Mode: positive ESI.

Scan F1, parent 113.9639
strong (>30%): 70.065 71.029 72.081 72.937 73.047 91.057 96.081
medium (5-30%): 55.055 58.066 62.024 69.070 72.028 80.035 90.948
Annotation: No confident formula. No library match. Elutes at 3.4 min.

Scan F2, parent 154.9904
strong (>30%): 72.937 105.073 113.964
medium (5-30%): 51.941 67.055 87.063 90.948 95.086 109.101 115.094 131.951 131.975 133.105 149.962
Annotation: Reads as iron adduct ion (FeC4H7N2O+). Confidence 0.95. Elutes at 3.5 min.

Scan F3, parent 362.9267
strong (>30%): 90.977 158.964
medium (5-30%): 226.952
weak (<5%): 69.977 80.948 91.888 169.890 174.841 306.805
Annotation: Likely inorganic or metal-containing ion. Confidence 0.80. Elutes at 3.5 min.

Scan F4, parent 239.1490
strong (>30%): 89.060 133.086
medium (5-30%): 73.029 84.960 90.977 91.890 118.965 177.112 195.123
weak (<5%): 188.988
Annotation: Tentatively pentaethylene glycol, OCCOCCOCCOCCOCCO (C10H22O6, [M+H]+). Confidence 0.68. Elutes at 3.5 min.
Candidates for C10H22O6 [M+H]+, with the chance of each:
pentaethylene glycol, OCCOCCOCCOCCOCCO, p=0.68
not listed, p=0.32
Peaks:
195.123 = C8H19O5+ loss of C2H4O
177.112 = C8H17O4+ loss of C2H6O2
133.086 = C6H13O3+
89.060 = C4H9O2+
73.029 = C3H5O2+

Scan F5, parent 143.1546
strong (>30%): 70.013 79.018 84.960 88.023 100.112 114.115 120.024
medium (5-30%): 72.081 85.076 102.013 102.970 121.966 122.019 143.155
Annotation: Likely formula C8H18N2 ([M+H]+, ion C8H19N2+). Some main peaks are unassigned, so the spectrum may be mixed. Elutes at 3.5 min.

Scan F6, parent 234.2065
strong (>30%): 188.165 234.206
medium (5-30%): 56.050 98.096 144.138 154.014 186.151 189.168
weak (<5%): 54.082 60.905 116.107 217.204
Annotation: [M+H]+ of C12H27NO3, probably 2-ethoxy-N,N-bis(2-ethoxyethyl)ethanamine, CCOCCN(CCOCC)CCOCC. Likely class: Organonitrogen compounds. Confidence 0.70. Elutes at 3.5 min.
Candidates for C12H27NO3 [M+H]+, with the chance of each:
2-ethoxy-N,N-bis(2-ethoxyethyl)ethanamine, CCOCCN(CCOCC)CCOCC, p=0.70
not listed, p=0.30
Peaks:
234.206 = C12H28NO3+ (precursor)
188.165 = C10H22NO2+ loss of C2H6O
144.138 = C8H18NO+ loss of C4H10O2
116.107 = C6H14NO+
98.096 = C6H12N+
56.050 = C3H6N+

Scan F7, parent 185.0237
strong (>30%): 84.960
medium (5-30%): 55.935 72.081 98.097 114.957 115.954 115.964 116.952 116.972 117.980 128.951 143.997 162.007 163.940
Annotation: Likely inorganic or metal-containing ion. Confidence 0.80. Elutes at 3.5 min.

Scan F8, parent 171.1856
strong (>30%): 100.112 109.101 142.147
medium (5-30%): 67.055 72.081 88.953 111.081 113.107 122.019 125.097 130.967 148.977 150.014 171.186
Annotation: Likely formula C10H22N2 ([M+H]+, ion C10H23N2+). Confidence 0.85. Elutes at 3.6 min.
Peaks:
171.186 = C10H23N2+ (precursor)
113.107 = C6H13N2+ loss of C4H10
100.112 = C6H14N+ loss of C4H9N
72.081 = C4H10N+ loss of C6H13N
67.055 = C5H7+

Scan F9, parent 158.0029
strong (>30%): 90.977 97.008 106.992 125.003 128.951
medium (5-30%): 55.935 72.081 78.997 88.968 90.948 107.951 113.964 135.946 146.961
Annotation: No confident formula. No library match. Elutes at 3.7 min.

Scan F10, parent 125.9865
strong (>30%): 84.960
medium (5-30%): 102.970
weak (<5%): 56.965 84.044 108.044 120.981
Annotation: Reads as calcium adduct ion (CaC3H4NO2+). Confidence 0.65. Elutes at 3.7 min.

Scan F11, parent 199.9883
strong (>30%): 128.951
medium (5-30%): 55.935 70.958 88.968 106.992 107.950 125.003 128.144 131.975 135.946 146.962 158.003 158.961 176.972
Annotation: Likely inorganic or metal-containing ion. Confidence 0.80. Elutes at 3.7 min.

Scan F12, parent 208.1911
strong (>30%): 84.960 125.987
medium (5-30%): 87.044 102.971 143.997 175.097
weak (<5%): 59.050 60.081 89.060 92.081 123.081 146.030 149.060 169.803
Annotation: Tentative composition C10H26NO3+. This ion alone may not settle the call. Some main peaks are unassigned, so the spectrum may be mixed. Elutes at 3.8 min.

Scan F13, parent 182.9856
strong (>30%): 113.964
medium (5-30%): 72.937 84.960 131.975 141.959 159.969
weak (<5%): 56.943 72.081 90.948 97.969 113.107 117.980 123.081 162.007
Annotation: Likely inorganic or metal-containing ion. Confidence 0.80. Elutes at 3.8 min.

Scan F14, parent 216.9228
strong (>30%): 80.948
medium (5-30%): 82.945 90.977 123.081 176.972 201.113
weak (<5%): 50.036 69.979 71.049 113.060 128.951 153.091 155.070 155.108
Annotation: Reads as salt cluster ion (C2O2ClF3Na3+). Confidence 0.97. Elutes at 3.8 min.

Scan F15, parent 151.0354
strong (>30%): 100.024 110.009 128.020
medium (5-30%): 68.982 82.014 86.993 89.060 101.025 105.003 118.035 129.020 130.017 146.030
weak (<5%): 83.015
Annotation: Reads as magnesium adduct ion (MgC5H7N2O2+). Confidence 0.79. Elutes at 3.8 min.

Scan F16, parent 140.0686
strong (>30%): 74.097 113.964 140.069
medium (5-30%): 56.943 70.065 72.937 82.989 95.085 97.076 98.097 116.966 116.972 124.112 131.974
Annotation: Small ions: 70.065 C4H8N+. Often a marker: 70.065 (proline immonium); isomers are possible. No confident formula. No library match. Elutes at 3.8 min.

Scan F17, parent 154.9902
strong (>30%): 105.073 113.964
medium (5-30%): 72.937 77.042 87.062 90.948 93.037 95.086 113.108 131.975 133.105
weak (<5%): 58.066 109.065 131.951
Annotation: Reads as iron adduct ion (FeC4H7N2O+). Confidence 0.95. Elutes at 3.8 min.

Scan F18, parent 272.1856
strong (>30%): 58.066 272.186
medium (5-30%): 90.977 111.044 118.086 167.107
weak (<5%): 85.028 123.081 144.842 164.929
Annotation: Tentative composition C14H26NO4+. Confidence 0.52. Elutes at 3.8 min.
Candidates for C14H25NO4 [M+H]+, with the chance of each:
6-prop-2-enoyloxyhexyl 3-(dimethylamino)propanoate, C=CC(=O)OCCCCCCOC(=O)CCN(C)C, p=0.10
not listed, p=0.90
Peaks:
272.186 = C14H26NO4+ (precursor)
167.107 = C10H15O2+
123.081 = C8H11O+
118.086 = C5H12NO2+
111.044 = C6H7O2+
58.066 = C3H8N+

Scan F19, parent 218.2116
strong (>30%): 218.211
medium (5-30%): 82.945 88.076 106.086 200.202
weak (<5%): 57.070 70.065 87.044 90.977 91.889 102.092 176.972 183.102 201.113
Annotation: Composition C12H28NO2+; not identified further. Confidence 1.00. Elutes at 3.9 min.
Peaks:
218.211 = C12H28NO2+ (precursor)
200.202 = C12H26NO+ loss of H2O
87.044 = C4H7O2+
57.070 = C4H9+

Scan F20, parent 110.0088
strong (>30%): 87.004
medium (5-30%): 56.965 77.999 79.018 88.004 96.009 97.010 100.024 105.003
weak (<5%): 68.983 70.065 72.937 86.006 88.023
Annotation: Reads as magnesium adduct ion (MgC3H4NO2+). Confidence 0.94. Elutes at 3.9 min.

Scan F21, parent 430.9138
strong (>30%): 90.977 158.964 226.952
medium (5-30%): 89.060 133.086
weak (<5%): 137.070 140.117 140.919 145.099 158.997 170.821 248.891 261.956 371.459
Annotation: Reads as salt cluster ion (C6H6O12Na7+). Confidence 0.84. Elutes at 3.9 min.

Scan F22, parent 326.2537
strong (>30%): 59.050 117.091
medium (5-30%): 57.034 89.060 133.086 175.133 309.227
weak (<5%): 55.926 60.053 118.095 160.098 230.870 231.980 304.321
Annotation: Tentatively PPG (5), CC(O)COC(C)COC(C)COC(C)COC(C)CO (C15H32O6, [M+NH4]+). Confidence 0.69. Elutes at 4.0 min.
Candidates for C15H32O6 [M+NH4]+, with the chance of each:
PPG (5), CC(O)COC(C)COC(C)COC(C)COC(C)CO, p=0.69
OCCCOCCCOCCCOCCCOCCCO, p=0.09
CC(O)COCC(C)OC(C)COCC(C)OC(C)CO, p=0.03
not listed, p=0.19
Peaks:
309.227 = C15H33O6+ loss of NH3
175.133 = C9H19O3+
133.086 = C6H13O3+
117.091 = C6H13O2+
89.060 = C4H9O2+
59.050 = C3H7O+
57.034 = C3H5O+

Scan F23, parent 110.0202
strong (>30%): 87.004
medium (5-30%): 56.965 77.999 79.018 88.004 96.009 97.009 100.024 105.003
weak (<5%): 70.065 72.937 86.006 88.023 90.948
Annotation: Reads as magnesium adduct ion (MgC2H4N3O+). Confidence 0.91. Elutes at 4.0 min.

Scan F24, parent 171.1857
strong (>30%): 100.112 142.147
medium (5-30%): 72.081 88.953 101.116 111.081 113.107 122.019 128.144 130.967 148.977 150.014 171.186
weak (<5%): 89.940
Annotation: Likely formula C10H22N2 ([M+H]+, ion C10H23N2+). Confidence 0.88. Elutes at 4.0 min.
Candidates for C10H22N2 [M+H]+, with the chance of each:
N,N,N',N'-tetraethylethene-1,2-diamine, CCN(C=CN(CC)CC)CC, p=0.17
not listed, p=0.83
Peaks:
171.186 = C10H23N2+ (precursor)
128.144 = C8H18N+ loss of C2H5N
113.107 = C6H13N2+ loss of C4H10
100.112 = C6H14N+ loss of C4H9N
72.081 = C4H10N+ loss of C6H13N

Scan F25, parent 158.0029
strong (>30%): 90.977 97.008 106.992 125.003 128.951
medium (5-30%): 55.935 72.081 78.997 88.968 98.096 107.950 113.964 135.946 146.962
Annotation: No confident formula. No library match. Elutes at 4.0 min.

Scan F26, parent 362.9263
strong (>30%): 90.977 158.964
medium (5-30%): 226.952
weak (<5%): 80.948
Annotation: Reads as salt cluster ion (C5H5O10Na6+). Confidence 0.94. Elutes at 4.0 min.

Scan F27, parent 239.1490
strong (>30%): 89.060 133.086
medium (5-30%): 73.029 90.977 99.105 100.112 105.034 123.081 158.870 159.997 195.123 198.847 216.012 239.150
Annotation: Tentatively pentaethylene glycol, OCCOCCOCCOCCOCCO (C10H22O6, [M+H]+). Likely class: Organooxygen compounds. Confidence 0.66. Elutes at 4.0 min.
Candidates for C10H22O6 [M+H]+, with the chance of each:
pentaethylene glycol, OCCOCCOCCOCCOCCO, p=0.66
not listed, p=0.34
Peaks:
239.150 = C10H23O6+ (precursor)
195.123 = C8H19O5+ loss of C2H4O
133.086 = C6H13O3+
123.081 = C8H11O+
105.034 = C7H5O+
89.060 = C4H9O2+
73.029 = C3H5O2+

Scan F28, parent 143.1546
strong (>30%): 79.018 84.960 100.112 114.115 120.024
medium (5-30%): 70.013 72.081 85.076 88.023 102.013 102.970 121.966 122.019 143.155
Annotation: Likely formula C8H18N2 ([M+H]+, ion C8H19N2+). Elutes at 4.0 min.

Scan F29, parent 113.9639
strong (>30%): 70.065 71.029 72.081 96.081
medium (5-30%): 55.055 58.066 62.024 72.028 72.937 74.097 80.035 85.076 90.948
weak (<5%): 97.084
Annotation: No confident formula. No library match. Elutes at 4.1 min.

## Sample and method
Instrument: Q Exactive
Study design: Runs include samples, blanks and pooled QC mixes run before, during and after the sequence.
Title: Laboratory UC Berkeley Metabolomics
Accession: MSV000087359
